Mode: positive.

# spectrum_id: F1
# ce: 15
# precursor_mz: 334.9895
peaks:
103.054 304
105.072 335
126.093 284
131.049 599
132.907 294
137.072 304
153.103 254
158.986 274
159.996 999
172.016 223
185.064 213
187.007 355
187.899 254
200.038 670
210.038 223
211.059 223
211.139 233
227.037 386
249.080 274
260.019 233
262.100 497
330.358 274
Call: Fragments with one fitting formula: 103.054 C8H7+. The spectrum may be mixed. Eluted at 3.9 min.

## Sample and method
Mass spectrometer: Waters SYNAPT G2-S
